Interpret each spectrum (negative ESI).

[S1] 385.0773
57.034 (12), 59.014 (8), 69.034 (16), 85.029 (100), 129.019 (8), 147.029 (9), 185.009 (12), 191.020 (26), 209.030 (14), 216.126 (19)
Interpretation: Likely O-Feruloylgalactaric acid, COc1cc(C=CC(=O)OC(C(=O)O)C(O)C(O)C(O)C(=O)O)ccc1O (C16H18O11, [M-H]-).
Peak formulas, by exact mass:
- 57.034 C3H5O-
- 59.014 C2H3O2- acetate or sugar cross-ring ion
- 69.034 C4H5O-
- 85.029 C4H5O2-
- 129.019 C5H5O4-
- 147.029 C5H7O5-
- 185.009 C7H5O6-
- 191.020 C6H7O7- from *C(C(=O)O)C(O)C(O)C(O)C(=O)O
- 209.030 C6H9O8- from *OC(C(=O)O)C(O)C(O)C(O)C(=O)O
Possible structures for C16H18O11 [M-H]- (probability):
- O-Feruloylgalactaric acid, COc1cc(C=CC(=O)OC(C(=O)O)C(O)C(O)C(O)C(=O)O)ccc1O: 0.79
- not listed: 0.21

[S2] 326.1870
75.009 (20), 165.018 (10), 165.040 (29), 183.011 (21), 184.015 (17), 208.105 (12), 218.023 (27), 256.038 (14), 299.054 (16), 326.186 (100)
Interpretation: Ion formula C18H29O3S-; adduct and structure open. What was isolated is the M+1 isotope of that ion.

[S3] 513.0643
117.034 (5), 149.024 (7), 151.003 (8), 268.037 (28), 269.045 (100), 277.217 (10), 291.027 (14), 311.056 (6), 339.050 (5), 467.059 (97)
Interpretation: Mass differences fit CH2O2 to 467.059. Low-mass fragments fit 149.024 C8H5O3-.
